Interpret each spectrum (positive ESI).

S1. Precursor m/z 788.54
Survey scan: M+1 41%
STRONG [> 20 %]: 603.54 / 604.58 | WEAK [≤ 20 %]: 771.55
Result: Best ion formula, uncertain: C42H79NO10P+. Retention time: 83.0 min. Collision energy 35.

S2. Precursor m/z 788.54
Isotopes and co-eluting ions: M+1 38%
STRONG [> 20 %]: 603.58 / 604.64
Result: Best ion formula, uncertain: C42H79NO10P+. A better scan would help confirm this. Retention time: 83.0 min. Collision energy 35.

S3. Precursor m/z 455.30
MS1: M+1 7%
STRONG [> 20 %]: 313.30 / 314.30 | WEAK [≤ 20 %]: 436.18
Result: Best ion formula, uncertain: C21H45NO7P+. The selected precursor is its M+1 isotope peak. (p = 0.64). Retention time: 83.2 min. Collision energy 35.

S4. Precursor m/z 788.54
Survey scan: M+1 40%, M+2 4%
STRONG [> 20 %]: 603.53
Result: Best ion formula, uncertain: C42H79NO10P+. A better scan would help confirm this. (p = 0.80). Retention time: 83.6 min. Collision energy 35.

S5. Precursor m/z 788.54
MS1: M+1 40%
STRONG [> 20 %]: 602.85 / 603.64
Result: Best ion formula, uncertain: C42H79NO10P+. A better scan would help confirm this. Retention time: 83.7 min. Collision energy 35.

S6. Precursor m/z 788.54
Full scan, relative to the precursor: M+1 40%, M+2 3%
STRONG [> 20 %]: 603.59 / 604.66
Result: Best ion formula, uncertain: C42H79NO10P+. A better scan would help confirm this. Retention time: 83.8 min. Collision energy 35.

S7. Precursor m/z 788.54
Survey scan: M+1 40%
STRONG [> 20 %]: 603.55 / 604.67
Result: Best ion formula, uncertain: C42H79NO10P+. A better scan would help confirm this. Retention time: 83.8 min. Collision energy 35.

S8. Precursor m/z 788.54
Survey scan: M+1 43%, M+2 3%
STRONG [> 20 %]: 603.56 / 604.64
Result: Best ion formula, uncertain: C42H79NO10P+. Retention time: 83.8 min. Collision energy 35.

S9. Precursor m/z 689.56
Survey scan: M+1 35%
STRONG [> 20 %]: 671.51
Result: Likely inorganic or metal-containing ion. (p = 0.65). Retention time: 83.9 min. Collision energy 35.

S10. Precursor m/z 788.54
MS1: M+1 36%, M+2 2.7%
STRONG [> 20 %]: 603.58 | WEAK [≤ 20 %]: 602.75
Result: Likely formula C42H78NO10P ([M+H]+, ion C42H79NO10P+). A better scan would help confirm this. (p = 0.72). Retention time: 84.0 min. Collision energy 35.

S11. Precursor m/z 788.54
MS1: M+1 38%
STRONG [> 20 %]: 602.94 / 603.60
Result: Likely formula C42H78NO10P ([M+H]+, ion C42H79NO10P+). A better scan would help confirm this. (p = 0.72). Retention time: 84.0 min. Collision energy 35.

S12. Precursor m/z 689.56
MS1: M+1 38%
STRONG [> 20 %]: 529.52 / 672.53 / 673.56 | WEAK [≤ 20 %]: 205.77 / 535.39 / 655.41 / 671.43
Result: Likely inorganic or metal-containing ion. (p = 0.65). Retention time: 84.0 min. Collision energy 35.

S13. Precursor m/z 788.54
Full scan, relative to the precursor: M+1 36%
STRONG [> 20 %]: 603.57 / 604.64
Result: Best ion formula, uncertain: C42H79NO10P+. A better scan would help confirm this. Retention time: 84.2 min. Collision energy 35.

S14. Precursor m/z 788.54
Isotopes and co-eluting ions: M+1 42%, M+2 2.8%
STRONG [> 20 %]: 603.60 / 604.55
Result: Likely formula C42H78NO10P ([M+H]+, ion C42H79NO10P+). (p = 0.78). Retention time: 84.2 min. Collision energy 35.

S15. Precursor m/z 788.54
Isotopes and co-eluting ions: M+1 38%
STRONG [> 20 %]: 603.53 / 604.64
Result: Best ion formula, uncertain: C42H79NO10P+. Retention time: 84.2 min. Collision energy 35.

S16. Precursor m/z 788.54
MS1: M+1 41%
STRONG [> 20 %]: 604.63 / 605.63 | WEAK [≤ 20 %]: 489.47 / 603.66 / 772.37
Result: Best ion formula, uncertain: C42H79NO10P+. A better scan would help confirm this. Retention time: 84.3 min. Collision energy 35.

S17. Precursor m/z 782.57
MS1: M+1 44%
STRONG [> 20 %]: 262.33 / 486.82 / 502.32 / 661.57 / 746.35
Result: Best ion formula, uncertain: C44H81NO8P+. Retention time: 84.4 min. Collision energy 35.

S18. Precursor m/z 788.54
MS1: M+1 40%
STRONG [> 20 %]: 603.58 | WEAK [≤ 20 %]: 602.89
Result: Best ion formula, uncertain: C42H79NO10P+. A better scan would help confirm this. (p = 0.76). Retention time: 84.4 min. Collision energy 35.

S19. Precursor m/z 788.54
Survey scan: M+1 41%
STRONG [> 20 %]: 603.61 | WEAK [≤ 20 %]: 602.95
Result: Best ion formula, uncertain: C42H79NO10P+. A better scan would help confirm this. (p = 0.76). Retention time: 84.5 min. Collision energy 35.

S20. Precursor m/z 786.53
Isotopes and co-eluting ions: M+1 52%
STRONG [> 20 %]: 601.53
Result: Likely formula C42H76NO10P ([M+H]+, ion C42H77NO10P+). Likely class: Glycerophospholipids. (p = 0.72). Retention time: 84.5 min. Collision energy 35.

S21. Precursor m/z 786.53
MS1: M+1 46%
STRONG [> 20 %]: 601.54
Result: Best ion formula, uncertain: C42H77NO10P+. A better scan would help confirm this. (p = 0.83). Retention time: 84.6 min. Collision energy 35.

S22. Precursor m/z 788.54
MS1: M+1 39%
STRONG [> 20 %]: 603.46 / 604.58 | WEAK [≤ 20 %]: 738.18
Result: Best ion formula, uncertain: C42H79NO10P+. A better scan would help confirm this. Retention time: 84.6 min. Collision energy 35.

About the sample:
Listed for the study as a whole: food metagenome, blank sample
MS platform: LTQ-FT (Thermo Fisher Scientific)
Sample: organism: food metagenome; food: Bread
Data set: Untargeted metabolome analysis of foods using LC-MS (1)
